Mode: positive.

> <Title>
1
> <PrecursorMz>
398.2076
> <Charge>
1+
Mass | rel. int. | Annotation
398.2069 | 100 | C22H28N3O4+ precursor
86.0965 | 20 | C5H12N+
273.1250 | 15 | 
381.1806 | 15 | C22H25N2O4+
259.1082 | 14 | C14H15N2O3+
70.0653 | 12 | C4H8N+
138.0914 | 10 | C8H12NO+
199.0867 | 9 | C12H11N2O+
200.0919 | 7 | C9H14NO4+
72.0810 | 7 | C4H10N+
363.1716 | 6 | C22H23N2O3+
241.0984 | 6 | 
94.0651 | 5 | C6H8N+
261.1227 | 5 | C14H17N2O3+
260.1145 | 4 | 
255.1120 | 4 | C15H15N2O2+
84.0805 | 4 | C5H10N+
198.0918 | 3 | C13H12NO+
120.0806 | 3 | C8H10N+
69.0699 | 2 | C5H9+
59.0351 | 2 | 
//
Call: Likely formula C22H27N3O4 ([M+H]+, ion C22H28N3O4+). Retention 3.3 min.

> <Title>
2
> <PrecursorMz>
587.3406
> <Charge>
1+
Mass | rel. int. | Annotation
86.0965 | 100 | C5H12N+
286.1400 | 53 | C12H20N3O5+
201.1231 | 47 | C9H17N2O3+
229.1183 | 42 | C10H17N2O4+
143.1181 | 32 | C7H15N2O+
255.1499 | 17 | C16H19N2O+
253.1338 | 17 | C16H17N2O+
189.1235 | 15 | C8H17N2O3+
388.2011 | 15 | 
171.1129 | 13 | C8H15N2O2+
70.0654 | 12 | C4H8N+
72.0810 | 11 | C4H10N+
148.0756 | 11 | C9H10NO+
185.1646 | 9 | C10H21N2O+
399.2229 | 8 | C18H31N4O6+
299.1382 | 8 | 
345.1444 | 8 | 
371.2299 | 8 | C17H31N4O5+
228.1343 | 7 | C10H18N3O3+
200.0926 | 6 | 
132.1024 | 6 | C6H14NO2+
87.0998 | 6 | 
198.0775 | 5 | C10H8N5+
102.0553 | 5 | C4H8NO2+
359.2284 | 4 | C16H31N4O5+
356.4166 | 4 | 
213.1608 | 4 | C11H21N2O2+
141.1027 | 4 | 
254.1425 | 4 | 
466.2934 | 4 | 
199.1806 | 4 | 
254.1039 | 4 | 
110.0714 | 4 | 
471.0068 | 4 | 
530.3512 | 4 | 
456.2483 | 3 | 
//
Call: Tentative composition C26H47N6O9+. Retention 3.4 min.

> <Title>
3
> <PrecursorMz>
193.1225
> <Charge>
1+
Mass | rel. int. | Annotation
133.1012 | 100 | C10H13+
193.1220 | 69 | C12H17O2+ precursor
147.1168 | 59 | C11H15+
105.0698 | 46 | C8H9+
175.1117 | 43 | C12H15O+
119.0855 | 35 | C9H11+
93.0699 | 24 | C7H9+
91.0544 | 22 | C7H7+
165.1270 | 20 | C11H17O+
157.1013 | 18 | C12H13+
95.0492 | 16 | C6H7O+
133.0651 | 15 | C9H9O+
95.0856 | 15 | C7H11+
109.0649 | 15 | C7H9O+
147.0804 | 15 | C10H11O+
107.0856 | 14 | C8H11+
81.0700 | 14 | C6H9+
79.0546 | 12 | C6H7+
131.0857 | 11 | C10H11+
71.0494 | 10 | C4H7O+
135.0808 | 10 | C9H11O+
67.0547 | 9 | C5H7+
129.0701 | 8 | C10H9+
151.0755 | 8 | C9H11O2+
175.1473 | 8 | 
123.0807 | 8 | C8H11O+
121.1015 | 8 | C9H13+
83.0495 | 7 | C5H7O+
151.1116 | 7 | C10H15O+
69.0702 | 6 | C5H9+
55.0184 | 6 | C3H3O+
84.0810 | 6 | 
55.0547 | 6 | C4H7+
97.0651 | 5 | C6H9O+
123.1173 | 5 | C9H15+
81.0335 | 5 | C5H5O+
//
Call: [M+H-H2O]+ of C12H18O3; probably Jasmonic acid, CCC=CCC1C(=O)CCC1CC(=O)O or a near isomer. Retention 3.4 min.
Chance of each structure for C12H18O3 [M+H-H2O]+: Jasmonic acid, CCC=CCC1C(=O)CCC1CC(=O)O, p=23%; not listed, p=77%

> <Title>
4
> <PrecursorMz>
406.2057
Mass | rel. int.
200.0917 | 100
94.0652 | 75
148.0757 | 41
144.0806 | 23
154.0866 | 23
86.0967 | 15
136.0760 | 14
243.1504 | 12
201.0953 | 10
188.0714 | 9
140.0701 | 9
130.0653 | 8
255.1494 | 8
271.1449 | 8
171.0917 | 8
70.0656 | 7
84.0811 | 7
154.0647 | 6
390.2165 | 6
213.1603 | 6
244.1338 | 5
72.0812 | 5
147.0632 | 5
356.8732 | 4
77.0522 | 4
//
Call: Small ions: 171.0917 C11H11N2+, 154.0866 C8H12NO2+, 144.0806 C10H10N+, 136.0760 C8H10NO+, 130.0653 C9H8N+, 94.0652 C6H8N+, 86.0967 C5H12N+, 84.0811 C5H10N+, 70.0656 C4H8N+. Retention 3.6 min.

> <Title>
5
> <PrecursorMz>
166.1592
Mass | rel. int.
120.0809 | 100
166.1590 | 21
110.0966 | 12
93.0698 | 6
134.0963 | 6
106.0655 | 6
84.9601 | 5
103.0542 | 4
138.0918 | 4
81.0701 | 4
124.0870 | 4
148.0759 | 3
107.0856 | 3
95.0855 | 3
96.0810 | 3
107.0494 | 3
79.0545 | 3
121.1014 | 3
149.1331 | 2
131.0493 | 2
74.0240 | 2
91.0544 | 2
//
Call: Tentative composition C11H20N+. Some main peaks are unassigned, so the spectrum may be mixed. Retention 3.7 min.

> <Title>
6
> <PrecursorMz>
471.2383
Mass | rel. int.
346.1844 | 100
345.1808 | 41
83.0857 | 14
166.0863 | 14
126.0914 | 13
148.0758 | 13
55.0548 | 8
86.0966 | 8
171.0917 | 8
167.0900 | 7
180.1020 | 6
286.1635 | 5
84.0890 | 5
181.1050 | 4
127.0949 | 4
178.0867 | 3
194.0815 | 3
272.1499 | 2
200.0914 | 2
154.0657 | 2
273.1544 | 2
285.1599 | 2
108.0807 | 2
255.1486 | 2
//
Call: Small ions: 171.0917 C11H11N2+, 126.0914 C7H12NO+, 86.0966 C5H12N+, 83.0857 C6H11+, 55.0548 C4H7+. Retention 3.7 min.

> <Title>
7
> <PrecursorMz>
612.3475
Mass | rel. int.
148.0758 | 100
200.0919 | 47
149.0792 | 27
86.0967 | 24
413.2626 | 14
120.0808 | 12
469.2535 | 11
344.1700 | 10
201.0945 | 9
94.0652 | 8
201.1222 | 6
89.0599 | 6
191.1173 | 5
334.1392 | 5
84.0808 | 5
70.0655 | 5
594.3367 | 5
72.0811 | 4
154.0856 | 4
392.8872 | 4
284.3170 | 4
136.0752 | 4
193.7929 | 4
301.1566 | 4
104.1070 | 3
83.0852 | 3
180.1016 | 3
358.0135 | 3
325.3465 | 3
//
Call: Likely formula C33H46N4O7 ([M+H]+, ion C33H47N4O7+). The selected precursor is its M+1 isotope peak. Retention 3.8 min.

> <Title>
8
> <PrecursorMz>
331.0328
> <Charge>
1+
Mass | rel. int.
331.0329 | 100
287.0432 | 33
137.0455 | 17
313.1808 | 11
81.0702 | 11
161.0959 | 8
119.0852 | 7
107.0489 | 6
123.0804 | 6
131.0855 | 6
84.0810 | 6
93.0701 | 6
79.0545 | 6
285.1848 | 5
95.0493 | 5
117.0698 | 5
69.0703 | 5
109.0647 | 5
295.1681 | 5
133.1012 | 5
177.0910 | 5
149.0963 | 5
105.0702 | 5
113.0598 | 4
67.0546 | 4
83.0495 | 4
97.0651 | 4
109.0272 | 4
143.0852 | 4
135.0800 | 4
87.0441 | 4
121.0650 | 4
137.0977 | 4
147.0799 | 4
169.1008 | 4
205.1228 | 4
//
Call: Precursor loses CO2 to 287.0432. Small ions: 137.0455 C5H5N4O+, 123.0804 C8H11O+, 121.0650 C8H9O+, 119.0852 C9H11+, 117.0698 C9H9+, 113.0598 C6H9O2+, 109.0647 C7H9O+, 107.0489 C7H7O+, 105.0702 C8H9+, 97.0651 C6H9O+, 95.0493 C6H7O+, 93.0701 C7H9+, 87.0441 C4H7O2+, 84.0810 C5H10N+, 83.0495 C5H7O+, 81.0702 C6H9+, 79.0545 C6H7+, 69.0703 C5H9+, 67.0546 C5H7+. Retention 3.8 min.

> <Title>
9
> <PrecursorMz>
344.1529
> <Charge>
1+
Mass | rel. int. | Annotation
344.1518 | 100 | C16H26NO5S+ precursor
177.1275 | 77 | C12H17O+
219.1382 | 34 | C14H19O2+
193.1591 | 27 | C13H21O+
191.1431 | 26 | C13H19O+
135.0805 | 20 | C9H11O+
326.1426 | 17 | C16H24NO4S+
119.0853 | 9 | C9H11+
298.1454 | 9 | 
126.0218 | 6 | C2H8NO3S+
86.0965 | 6 | C5H12N+
285.1599 | 6 | 
84.0809 | 5 | C5H10N+
173.1328 | 5 | C13H17+
81.0699 | 5 | C6H9+
159.1170 | 4 | C12H15+
133.1013 | 3 | C10H13+
206.1170 | 3 | C12H16NO2+
163.0749 | 3 | C10H11O2+
201.1264 | 3 | 
217.1813 | 3 | 
300.1895 | 3 | 
147.1173 | 3 | 
105.0693 | 3 | 
131.0858 | 3 | 
196.7982 | 3 | 
198.9529 | 3 | 
123.0799 | 3 | 
80.0498 | 3 | 
98.1361 | 3 | 
58.0654 | 2 | 
//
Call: Likely formula C16H25NO5S ([M+H]+, ion C16H26NO5S+). Retention 3.9 min.

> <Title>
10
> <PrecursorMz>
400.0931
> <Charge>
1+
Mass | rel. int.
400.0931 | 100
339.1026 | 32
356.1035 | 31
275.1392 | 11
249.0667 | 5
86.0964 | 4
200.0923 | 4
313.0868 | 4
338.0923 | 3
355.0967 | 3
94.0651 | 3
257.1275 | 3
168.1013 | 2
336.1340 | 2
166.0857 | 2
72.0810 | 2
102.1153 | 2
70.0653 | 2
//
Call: Precursor loses CO2 to 356.1035. Small ions: 94.0651 C6H8N+, 86.0964 C5H12N+, 72.0810 C4H10N+, 70.0653 C4H8N+. Retention 3.9 min.

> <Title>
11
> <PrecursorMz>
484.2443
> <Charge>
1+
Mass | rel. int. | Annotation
150.0915 | 100 | C9H12NO+
200.0918 | 89 | C9H14NO4+
94.0652 | 27 | C6H8N+
285.1600 | 23 | C17H21N2O2+
136.0759 | 16 | C8H10NO+
154.0864 | 13 | C8H12NO2+
148.0758 | 9 | C9H10NO+
140.0707 | 5 | C7H10NO2+
182.0814 | 3 | 
89.0599 | 3 | 
//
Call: Tentative composition C26H34N3O6+. Retention 3.9 min.

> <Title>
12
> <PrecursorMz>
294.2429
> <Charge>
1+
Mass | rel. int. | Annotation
277.2164 | 100 | C18H29O2+
266.0685 | 67 | 
107.0856 | 39 | C8H11+
121.1013 | 35 | C9H13+
81.0700 | 34 | C6H9+
139.1116 | 33 | C9H15O+
69.0703 | 33 | C5H9+
95.0855 | 31 | C7H11+
93.0703 | 31 | C7H9+
165.1274 | 30 | C11H17O+
170.1178 | 30 | C9H16NO2+
294.2433 | 29 | C18H32NO2+ precursor
259.2052 | 27 | C18H27O+
71.0858 | 25 | C5H11+
79.0544 | 22 | C6H7+
67.0546 | 22 | C5H7+
109.1012 | 21 | C8H13+
161.1325 | 20 | C12H17+
147.1166 | 20 | C11H15+
85.1014 | 19 | C6H13+
119.0855 | 19 | C9H11+
99.0805 | 18 | C6H11O+
184.1331 | 18 | C10H18NO2+
105.0697 | 17 | C8H9+
113.0960 | 15 | C7H13O+
133.1007 | 15 | C10H13+
151.1122 | 14 | C10H15O+
135.1170 | 13 | C10H15+
111.0803 | 13 | C7H11O+
55.0184 | 13 | C3H3O+
175.1485 | 13 | C13H19+
137.0964 | 12 | C9H13O+
249.2218 | 12 | C17H29O+
83.0856 | 12 | C6H11+
55.0549 | 11 | C4H7+
123.1169 | 11 | C9H15+
//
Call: Tentative composition C18H32NO2+. Retention 4.0 min.

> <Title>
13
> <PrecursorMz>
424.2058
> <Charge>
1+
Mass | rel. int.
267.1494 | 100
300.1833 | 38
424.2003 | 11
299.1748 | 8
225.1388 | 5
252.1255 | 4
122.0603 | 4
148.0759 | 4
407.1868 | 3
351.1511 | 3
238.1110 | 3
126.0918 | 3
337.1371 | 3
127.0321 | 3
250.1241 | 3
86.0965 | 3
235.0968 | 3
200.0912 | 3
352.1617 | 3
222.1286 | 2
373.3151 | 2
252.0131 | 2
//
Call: Ranked ion formulas (unconfirmed): C24H30N3O2S+ (score 0.61, explains 79%). If right, neutral C24H29N3O2S, [M+H]+. If C24H30N3O2S+: assigned ions: 299.1748 C18H23N2O2+, 267.1494 C17H19N2O+, 225.1388 C15H17N2+, 122.0603 C7H8NO+. Retention 4.1 min.

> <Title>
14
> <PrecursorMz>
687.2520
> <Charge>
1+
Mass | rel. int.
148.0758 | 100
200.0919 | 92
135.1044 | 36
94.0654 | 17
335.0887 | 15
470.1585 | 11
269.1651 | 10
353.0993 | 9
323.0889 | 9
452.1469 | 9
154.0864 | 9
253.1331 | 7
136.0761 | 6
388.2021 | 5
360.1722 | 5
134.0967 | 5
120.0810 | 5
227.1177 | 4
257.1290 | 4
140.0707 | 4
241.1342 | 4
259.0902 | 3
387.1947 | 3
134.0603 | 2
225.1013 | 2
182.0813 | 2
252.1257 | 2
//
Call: Small ions: 154.0864 C8H12NO2+, 136.0761 C8H10NO+, 134.0967 C9H12N+, 94.0654 C6H8N+. Retention 4.1 min.

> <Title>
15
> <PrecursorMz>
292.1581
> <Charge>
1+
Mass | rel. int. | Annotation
126.0220 | 100 | C2H8NO3S+
292.1582 | 48 | C13H26NO4S+ precursor
83.0857 | 17 | C6H11+
167.1431 | 15 | C11H19O+
149.1326 | 15 | C11H17+
69.0702 | 10 | C5H9+
107.0858 | 9 | C8H11+
111.0804 | 9 | C7H11O+
93.0700 | 9 | C7H9+
81.0699 | 7 | C6H9+
121.1015 | 7 | C9H13+
95.0856 | 6 | C7H11+
275.2008 | 5 | 
109.1013 | 5 | C8H13+
55.0547 | 5 | C4H7+
57.0704 | 4 | C4H9+
163.1117 | 4 | C11H15O+
97.0651 | 4 | 
94.0326 | 4 | 
165.1272 | 3 | 
67.0546 | 3 | 
108.0115 | 3 | 
77.0059 | 3 | 
222.0799 | 3 | 
145.1008 | 3 | 
257.1904 | 3 | 
149.0970 | 2 | 
151.0751 | 2 | 
95.0490 | 2 | 
//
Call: A weak lead: FA 11:1 amide of taurine, C13H25NO4S, [M+H]+. Retention 4.2 min.

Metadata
Source given for the study: environmental samples
Mass spectrometer: Q Exactive
Preparation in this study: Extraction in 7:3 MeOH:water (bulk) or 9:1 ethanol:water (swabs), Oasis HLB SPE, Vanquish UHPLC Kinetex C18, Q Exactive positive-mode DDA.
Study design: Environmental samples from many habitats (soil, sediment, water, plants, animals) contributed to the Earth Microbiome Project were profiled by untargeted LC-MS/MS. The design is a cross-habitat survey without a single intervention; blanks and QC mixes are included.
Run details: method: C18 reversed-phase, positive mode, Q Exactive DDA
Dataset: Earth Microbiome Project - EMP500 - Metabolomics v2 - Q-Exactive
